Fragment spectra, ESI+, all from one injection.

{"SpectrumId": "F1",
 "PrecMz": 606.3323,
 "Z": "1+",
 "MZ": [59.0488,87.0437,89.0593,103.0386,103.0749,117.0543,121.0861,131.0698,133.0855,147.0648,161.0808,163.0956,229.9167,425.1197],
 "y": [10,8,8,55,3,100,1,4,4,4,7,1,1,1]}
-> Main product ions: 117.0543 C5H9O3+, 103.0386 C4H7O3+, 59.0488 C3H7O+. [M+NH4]+ of C25H48O15, probably COC(=O)COCCOCCOCCOCCOCCOCCOCCOCCOCCOCCOCC(=O)O. Likely class: Carboxylic acids and derivatives. Confidence 0.71. RT 8.3 min.
Possible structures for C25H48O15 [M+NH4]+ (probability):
COC(=O)COCCOCCOCCOCCOCCOCCOCCOCCOCCOCCOCC(=O)O 71%
none of these 29%

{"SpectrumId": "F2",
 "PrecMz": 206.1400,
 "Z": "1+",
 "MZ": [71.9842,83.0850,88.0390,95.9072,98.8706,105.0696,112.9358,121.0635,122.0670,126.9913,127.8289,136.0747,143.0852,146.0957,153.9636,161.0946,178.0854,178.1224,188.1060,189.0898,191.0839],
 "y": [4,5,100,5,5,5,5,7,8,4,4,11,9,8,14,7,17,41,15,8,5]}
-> By mass alone: 146.0957 C10H12N+, 88.0390 C3H6NO2+. No formula scored well. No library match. RT 7.7 min.

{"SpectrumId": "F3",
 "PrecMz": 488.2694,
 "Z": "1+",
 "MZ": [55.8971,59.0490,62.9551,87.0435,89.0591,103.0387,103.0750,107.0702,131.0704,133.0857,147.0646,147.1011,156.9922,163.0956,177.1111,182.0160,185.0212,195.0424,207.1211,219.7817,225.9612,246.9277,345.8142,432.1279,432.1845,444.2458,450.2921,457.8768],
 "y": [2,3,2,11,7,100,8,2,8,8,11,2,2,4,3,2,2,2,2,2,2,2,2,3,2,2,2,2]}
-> Peaks explained: 103.0387 C4H7O3+, 87.0435 C4H7O2+. Likely formula C20H38O12 ([M+NH4]+, ion C20H42NO12+). Likely class: Carboxylic acids and derivatives. Confidence 0.87. RT 6.0 min.
Possible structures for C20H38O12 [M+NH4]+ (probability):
CCOC(=O)COCCOCCOCCOCCOCCOCCOCCOCC(=O)O (in silico) 15%
COC(=O)CCOCCOCCOCCOCCOCCOCCOCCOCC(=O)O 13%
COC(=O)COCCOCCOCCOCCOCCOCCOCCOCC(=O)OC 4%
CC(=O)OCCOCCOCCOCCOCCOCCOCCOCCOCC(=O)O 3%
none of these 65%

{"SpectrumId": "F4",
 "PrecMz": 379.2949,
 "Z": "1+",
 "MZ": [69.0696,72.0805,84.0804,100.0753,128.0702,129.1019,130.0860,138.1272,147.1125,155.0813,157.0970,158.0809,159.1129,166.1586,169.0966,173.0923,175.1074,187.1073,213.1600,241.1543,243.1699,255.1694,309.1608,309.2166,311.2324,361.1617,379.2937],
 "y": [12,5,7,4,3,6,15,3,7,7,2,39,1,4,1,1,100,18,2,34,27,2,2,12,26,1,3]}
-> Mass differences fit C5H8 to 311.2324. Main product ions: 241.1543 C12H21N2O3+, 175.1074 C7H15N2O3+, 158.0809 C7H12NO3+. Likely formula C22H38N2O3 ([M+H]+, ion C22H39N2O3+). Confidence 0.86. RT 8.8 min.

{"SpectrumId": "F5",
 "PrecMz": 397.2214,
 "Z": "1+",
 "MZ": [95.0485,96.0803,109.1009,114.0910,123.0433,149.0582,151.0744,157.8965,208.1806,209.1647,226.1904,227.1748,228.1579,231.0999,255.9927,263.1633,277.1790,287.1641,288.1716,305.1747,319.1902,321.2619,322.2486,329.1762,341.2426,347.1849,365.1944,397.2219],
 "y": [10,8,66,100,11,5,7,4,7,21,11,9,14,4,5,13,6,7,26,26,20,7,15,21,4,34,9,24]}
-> By mass alone: 114.0910 C6H12NO+, 109.1009 C8H13+, 96.0803 C6H10N+, 95.0485 C6H7O+. No formula scored well. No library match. RT 9.0 min.

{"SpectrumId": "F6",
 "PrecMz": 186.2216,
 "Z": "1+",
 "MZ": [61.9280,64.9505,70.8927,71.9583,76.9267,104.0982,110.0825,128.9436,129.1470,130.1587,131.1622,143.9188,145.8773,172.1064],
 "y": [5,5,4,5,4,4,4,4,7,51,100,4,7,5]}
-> Mass differences fit C4H8 to 130.1587. Composition C12H28N+; not identified further. Much of the strong signal is not assigned to this ion. RT 5.9 min.

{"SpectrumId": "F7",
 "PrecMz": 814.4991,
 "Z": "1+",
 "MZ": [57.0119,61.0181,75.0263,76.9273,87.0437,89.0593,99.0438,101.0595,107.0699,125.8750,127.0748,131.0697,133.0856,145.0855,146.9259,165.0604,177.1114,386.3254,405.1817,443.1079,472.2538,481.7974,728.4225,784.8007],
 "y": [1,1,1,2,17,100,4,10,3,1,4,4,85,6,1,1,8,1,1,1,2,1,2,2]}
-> Fragments: 177.1114 C8H17O4+, 145.0855 C7H13O3+, 133.0856 C6H13O3+, 101.0595 C5H9O2+, 89.0593 C4H9O2+, 87.0437 C4H7O2+. Likely formula C35H72O19 ([M+NH4]+, ion C35H76NO19+). Confidence 0.90. RT 7.8 min.
Possible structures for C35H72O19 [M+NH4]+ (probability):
OCCOCCOCCOCCOCCOCCOCCOCCOCCOCCOCCOCCOCCOCCOCCOCCOCC(O)CO (in silico) 8%
OCCOCCOCCOCCOCC(COCCOCCOCCO)(COCCOCCOCCOCCO)COCCOCCOCCOCCO 5%
none of these 87%

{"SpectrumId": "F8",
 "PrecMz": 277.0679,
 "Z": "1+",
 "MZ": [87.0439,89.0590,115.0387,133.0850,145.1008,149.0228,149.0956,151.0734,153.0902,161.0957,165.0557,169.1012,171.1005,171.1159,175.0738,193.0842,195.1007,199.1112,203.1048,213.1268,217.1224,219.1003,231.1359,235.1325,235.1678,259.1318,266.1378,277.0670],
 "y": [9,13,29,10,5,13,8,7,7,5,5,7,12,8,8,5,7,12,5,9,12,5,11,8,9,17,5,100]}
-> Composition C12H14NaO6+; not identified further. Another ion of the same compound would help confirm this. RT 7.0 min.

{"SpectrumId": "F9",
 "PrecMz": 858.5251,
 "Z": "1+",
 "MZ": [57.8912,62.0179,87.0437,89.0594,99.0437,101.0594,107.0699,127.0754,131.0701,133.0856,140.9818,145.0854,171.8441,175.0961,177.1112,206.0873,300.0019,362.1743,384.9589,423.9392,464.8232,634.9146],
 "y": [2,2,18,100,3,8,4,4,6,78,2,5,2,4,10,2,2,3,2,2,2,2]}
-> Main product ions: 177.1112 C8H17O4+, 133.0856 C6H13O3+, 89.0594 C4H9O2+, 87.0437 C4H7O2+. Ion formula probably C37H80NO20+. Confidence 0.69. RT 8.1 min.

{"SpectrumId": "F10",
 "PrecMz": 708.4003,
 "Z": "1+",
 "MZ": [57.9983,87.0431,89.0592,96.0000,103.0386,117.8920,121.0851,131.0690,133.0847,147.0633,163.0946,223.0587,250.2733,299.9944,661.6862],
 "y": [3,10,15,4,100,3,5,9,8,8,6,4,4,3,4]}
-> By mass alone: 103.0386 C4H7O3+, 89.0592 C4H9O2+. Possible markers: 89.0592 (polyethylene glycol unit). Formula candidates: C43H54N3O6+ 0.09. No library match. RT 7.9 min.

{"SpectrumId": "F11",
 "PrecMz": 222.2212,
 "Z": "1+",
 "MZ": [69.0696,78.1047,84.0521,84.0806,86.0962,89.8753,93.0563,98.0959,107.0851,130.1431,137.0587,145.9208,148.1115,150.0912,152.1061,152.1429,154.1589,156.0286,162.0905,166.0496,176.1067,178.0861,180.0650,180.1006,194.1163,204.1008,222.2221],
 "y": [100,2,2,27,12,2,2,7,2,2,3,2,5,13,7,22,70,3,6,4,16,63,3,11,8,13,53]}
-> Mass differences fit C5H8 to 154.1589. Fragments: 154.1589 C10H20N+, 152.1429 C10H18N+, 84.0806 C5H10N+, 69.0696 C5H9+. Likely formula C15H28N ([M]+, ion C15H28N+). Confidence 0.73. RT 8.9 min.
Possible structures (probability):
CC(C)=CC[N+]1(CC=C(C)C)CCCCC1 as [M]+ (in silico) 16%
3-methyl-N,N-bis(3-methylbut-2-enyl)but-2-en-1-amine, CC(C)=CCN(CC=C(C)C)CC=C(C)C as [M+H]+ 12%
none of these 72%

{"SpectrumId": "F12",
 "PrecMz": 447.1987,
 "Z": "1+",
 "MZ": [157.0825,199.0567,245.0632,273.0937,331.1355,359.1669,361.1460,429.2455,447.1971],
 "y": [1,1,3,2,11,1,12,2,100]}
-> Composition C22H32NaO8+; not identified further. Another ion of the same compound would help confirm this. Confidence 0.96. RT 8.2 min.

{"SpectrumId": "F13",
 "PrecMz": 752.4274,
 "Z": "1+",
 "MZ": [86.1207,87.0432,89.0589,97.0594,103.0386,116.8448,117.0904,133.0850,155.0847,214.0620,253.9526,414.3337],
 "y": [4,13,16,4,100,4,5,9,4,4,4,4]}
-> Main product ions: 133.0850 C6H13O3+, 103.0386 C4H7O3+, 89.0589 C4H9O2+, 87.0432 C4H7O2+. Ion formula probably C32H66NO18+. Likely class: Carboxylic acids and derivatives. Confidence 0.68. RT 8.1 min.
Possible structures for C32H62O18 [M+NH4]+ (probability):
COC(=O)CCOCCOCCOCCOCCOCCOCCOCCOCCOCCOCCOCCOCCOCCOCC(=O)O (in silico) 7%
COC(=O)COCCOCCOCCOCCOCCOCCOCCOCCOCCOCCOCCOCCOCCOCC(=O)OC 5%
CC(=O)OCCOCCOCCOCCOCCOCCOCCOCCOCCOCCOCCOCCOCCOCCOCC(=O)O (in silico) 4%
none of these 84%

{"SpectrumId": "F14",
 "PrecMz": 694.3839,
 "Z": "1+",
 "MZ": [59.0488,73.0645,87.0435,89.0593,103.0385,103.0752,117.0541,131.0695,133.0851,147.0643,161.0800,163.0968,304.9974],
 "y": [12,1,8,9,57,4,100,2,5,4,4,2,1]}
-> Peaks explained: 133.0851 C6H13O3+, 117.0541 C5H9O3+, 103.0385 C4H7O3+, 89.0593 C4H9O2+, 87.0435 C4H7O2+, 59.0488 C3H7O+. [M+NH4]+ of C29H56O17; best candidate, uncertain: COC(=O)COCCOCCOCCOCCOCCOCCOCCOCCOCCOCCOCCOCCOCC(=O)O. Likely class: Carboxylic acids and derivatives. Confidence 0.62. RT 8.8 min.
Possible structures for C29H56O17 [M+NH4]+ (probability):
COC(=O)COCCOCCOCCOCCOCCOCCOCCOCCOCCOCCOCCOCCOCC(=O)O 62%
none of these 38%

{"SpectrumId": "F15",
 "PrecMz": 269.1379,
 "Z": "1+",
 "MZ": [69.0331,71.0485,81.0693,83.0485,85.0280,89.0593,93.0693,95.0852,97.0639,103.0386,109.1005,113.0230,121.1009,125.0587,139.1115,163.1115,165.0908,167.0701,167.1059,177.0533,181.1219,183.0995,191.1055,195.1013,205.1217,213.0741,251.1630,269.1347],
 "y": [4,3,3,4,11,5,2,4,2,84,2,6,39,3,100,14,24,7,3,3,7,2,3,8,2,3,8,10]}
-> Assigned ions: 139.1115 C9H15O+, 103.0386 C4H7O3+. Likely formula C14H20O5 ([M+H]+, ion C14H21O5+). Confidence 0.79. RT 6.6 min.

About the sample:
Source given for the study: environmental samples
Acquired on: Q Exactive
Preparation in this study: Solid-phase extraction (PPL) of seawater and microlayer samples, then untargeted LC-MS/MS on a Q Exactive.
Extract: solid-phase extraction (PPL)
Material: filter
Setting: seaspray mesocosm
Title: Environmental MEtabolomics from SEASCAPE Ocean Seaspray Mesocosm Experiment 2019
